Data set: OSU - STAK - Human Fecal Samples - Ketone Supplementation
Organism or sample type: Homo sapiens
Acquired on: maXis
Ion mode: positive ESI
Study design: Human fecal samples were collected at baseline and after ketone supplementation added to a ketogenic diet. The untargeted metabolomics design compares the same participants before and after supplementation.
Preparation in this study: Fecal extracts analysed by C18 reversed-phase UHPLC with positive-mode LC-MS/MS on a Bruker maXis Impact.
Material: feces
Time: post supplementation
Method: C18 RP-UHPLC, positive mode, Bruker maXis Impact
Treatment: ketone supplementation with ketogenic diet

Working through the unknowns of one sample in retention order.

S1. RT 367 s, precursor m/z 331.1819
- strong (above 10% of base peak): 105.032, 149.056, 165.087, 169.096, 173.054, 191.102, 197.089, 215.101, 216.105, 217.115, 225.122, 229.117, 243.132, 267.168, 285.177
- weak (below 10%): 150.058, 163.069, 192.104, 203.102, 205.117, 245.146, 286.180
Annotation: Neutral losses: CH2O2 to 285.177, CH2O2 + H2O to 267.168. Low-mass fragments fit 173.054 C6H9N2O4+. No confident formula. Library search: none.

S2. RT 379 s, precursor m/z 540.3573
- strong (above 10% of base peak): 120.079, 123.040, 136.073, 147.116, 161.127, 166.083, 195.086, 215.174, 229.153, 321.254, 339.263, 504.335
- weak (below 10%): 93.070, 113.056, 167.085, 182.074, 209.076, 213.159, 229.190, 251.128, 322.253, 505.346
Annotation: Neutral losses: 2 H2O to 504.335. No confident formula. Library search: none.

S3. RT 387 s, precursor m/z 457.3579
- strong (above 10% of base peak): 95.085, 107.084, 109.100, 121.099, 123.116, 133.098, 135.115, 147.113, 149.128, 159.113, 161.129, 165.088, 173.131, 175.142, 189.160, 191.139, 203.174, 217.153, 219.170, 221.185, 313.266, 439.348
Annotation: Neutral losses: H2O to 439.348. No confident formula. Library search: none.

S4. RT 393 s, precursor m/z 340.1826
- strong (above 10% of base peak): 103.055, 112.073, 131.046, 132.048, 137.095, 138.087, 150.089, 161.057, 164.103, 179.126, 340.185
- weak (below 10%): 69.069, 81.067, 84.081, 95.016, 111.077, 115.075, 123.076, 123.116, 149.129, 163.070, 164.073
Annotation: Low-mass fragments fit 103.055 C8H7+, 84.081 C5H10N+, 69.069 C5H9+. No confident formula. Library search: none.

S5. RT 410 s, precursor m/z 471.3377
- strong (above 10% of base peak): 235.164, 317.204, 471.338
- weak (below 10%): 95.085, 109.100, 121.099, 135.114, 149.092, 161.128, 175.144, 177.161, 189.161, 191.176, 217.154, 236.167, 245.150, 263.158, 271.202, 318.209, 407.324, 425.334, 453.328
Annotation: Neutral losses: H2O to 453.328, CH2O2 to 425.334, CH2O2 + H2O to 407.324. Ranked ion formulas (unconfirmed): C25H47N2O6+ 0.20. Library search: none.

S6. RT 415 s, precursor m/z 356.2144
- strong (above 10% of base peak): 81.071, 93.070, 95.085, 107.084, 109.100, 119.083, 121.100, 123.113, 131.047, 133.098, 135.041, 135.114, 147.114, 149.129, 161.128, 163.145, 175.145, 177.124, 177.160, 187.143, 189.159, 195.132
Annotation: Best ion formula, uncertain: C17H30N3O5+. This spectrum alone may not be enough to confirm it.
Fragment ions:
m/z 195.132 C7H19N2O4+
m/z 189.159 C9H21N2O2+
m/z 187.143 C9H19N2O2+
m/z 177.160 C8H21N2O2+
m/z 177.124 C7H17N2O3+
m/z 175.145 C8H19N2O2+
m/z 163.145 C7H19N2O2+
m/z 161.128 C7H17N2O2+
m/z 149.129 C6H17N2O2+
m/z 135.114 C5H15N2O2+
m/z 135.041 C3H7N2O4+
m/z 133.098 C5H13N2O2+
m/z 121.100 C9H13+
m/z 109.100 C8H13+
m/z 95.085 C7H11+
m/z 93.070 C7H9+
m/z 81.071 C6H9+

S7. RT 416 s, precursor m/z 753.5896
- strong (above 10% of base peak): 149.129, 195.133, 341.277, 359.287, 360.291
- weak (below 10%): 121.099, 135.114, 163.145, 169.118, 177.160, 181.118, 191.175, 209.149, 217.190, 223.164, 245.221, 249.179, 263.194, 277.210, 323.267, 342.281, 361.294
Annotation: Ranked ion formulas (unconfirmed): C43H82N2O6P+ 0.11. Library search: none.

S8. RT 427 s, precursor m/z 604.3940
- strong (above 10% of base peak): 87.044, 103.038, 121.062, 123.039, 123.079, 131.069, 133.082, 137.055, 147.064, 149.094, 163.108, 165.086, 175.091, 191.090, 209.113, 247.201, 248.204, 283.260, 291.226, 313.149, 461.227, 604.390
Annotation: Low-mass fragments fit 103.038 C4H7O3+, 87.044 C4H7O2+. No confident formula. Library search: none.

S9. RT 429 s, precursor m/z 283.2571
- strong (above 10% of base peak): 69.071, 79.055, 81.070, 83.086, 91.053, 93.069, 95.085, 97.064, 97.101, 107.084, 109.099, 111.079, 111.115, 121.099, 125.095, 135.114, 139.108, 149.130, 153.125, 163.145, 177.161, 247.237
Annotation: Neutral losses: 2 H2O to 247.237. Low-mass fragments fit 83.086 C6H11+, 81.070 C6H9+, 79.055 C6H7+, 69.071 C5H9+. No confident formula. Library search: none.

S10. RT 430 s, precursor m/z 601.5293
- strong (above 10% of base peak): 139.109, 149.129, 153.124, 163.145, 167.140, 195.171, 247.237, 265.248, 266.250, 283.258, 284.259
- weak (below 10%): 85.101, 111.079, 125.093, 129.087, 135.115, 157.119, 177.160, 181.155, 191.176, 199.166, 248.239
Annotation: Low-mass fragments fit 85.101 C6H13+. No confident formula. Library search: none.

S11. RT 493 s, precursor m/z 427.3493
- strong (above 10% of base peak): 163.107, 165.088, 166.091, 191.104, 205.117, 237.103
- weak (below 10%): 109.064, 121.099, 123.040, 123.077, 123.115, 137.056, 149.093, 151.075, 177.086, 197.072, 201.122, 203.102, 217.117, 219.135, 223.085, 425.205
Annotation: Ranked ion formulas (unconfirmed): C24H47N2O4+ 0.17. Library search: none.

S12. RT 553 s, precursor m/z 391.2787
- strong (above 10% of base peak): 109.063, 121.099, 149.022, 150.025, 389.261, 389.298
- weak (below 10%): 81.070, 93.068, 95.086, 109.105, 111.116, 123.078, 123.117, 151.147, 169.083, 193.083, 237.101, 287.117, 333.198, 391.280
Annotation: Low-mass fragments fit 123.117 C9H15+, 111.116 C8H15+, 95.086 C7H11+, 81.070 C6H9+. No confident formula. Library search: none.

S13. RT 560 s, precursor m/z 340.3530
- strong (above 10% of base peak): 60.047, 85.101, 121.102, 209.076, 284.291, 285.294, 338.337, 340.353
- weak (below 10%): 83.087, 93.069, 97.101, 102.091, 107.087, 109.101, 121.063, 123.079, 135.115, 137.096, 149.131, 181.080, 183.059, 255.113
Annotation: Best ion formula, uncertain: C22H46NO+. A better scan would help confirm this. Some main peaks are unassigned, so the spectrum may be mixed.

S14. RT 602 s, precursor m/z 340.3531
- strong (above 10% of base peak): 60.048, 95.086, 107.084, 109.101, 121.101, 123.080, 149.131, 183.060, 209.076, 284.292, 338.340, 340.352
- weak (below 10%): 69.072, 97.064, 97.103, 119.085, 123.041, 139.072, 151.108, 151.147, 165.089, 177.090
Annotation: Ion formula C22H46NO+; adduct and structure open. A better scan would help confirm this.

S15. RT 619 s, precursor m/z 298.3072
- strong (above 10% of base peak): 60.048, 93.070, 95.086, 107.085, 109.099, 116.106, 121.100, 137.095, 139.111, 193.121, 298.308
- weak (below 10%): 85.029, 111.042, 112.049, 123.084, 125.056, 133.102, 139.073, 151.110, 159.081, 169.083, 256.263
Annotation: Ion formula C19H40NO+; adduct and structure open. A better scan would help confirm this.

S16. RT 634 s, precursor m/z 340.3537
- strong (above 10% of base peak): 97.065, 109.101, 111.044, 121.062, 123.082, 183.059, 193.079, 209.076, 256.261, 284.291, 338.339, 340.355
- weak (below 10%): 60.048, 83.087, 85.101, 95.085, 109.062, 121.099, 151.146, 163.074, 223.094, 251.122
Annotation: Ion formula C22H46NO+; adduct and structure open. A better scan would help confirm this.

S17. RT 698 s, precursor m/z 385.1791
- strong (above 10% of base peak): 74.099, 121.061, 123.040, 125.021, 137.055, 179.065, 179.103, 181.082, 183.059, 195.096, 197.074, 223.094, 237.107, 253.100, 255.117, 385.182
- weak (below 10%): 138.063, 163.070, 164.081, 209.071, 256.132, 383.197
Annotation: Best ion formula, uncertain: C17H30NaO8+.
Fragment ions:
m/z 385.182 C17H30NaO8+ precursor
m/z 255.117 C11H20NaO5+
m/z 237.107 C11H18NaO4+
m/z 223.094 C10H16NaO4+
m/z 181.082 C8H14NaO3+
m/z 179.103 C9H16NaO2+
m/z 125.021 C4H6NaO3+
m/z 123.040 C5H8NaO2+
m/z 121.061 C6H10NaO+

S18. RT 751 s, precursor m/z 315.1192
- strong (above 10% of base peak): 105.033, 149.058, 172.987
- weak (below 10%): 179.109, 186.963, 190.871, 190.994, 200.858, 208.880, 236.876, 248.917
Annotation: C16H20NaO5+; most likely C16H20O5 as [M+Na]+. No structure assigned.
Structure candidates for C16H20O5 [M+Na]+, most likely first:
2-[2-(2-prop-2-ynoxyethoxy)ethoxy]ethyl benzoate, C#CCOCCOCCOCCOC(=O)c1ccccc1 (0.42)
none of these (0.58)
Fragment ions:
m/z 190.994 C7H4NaO5+
m/z 105.033 C7H5O+
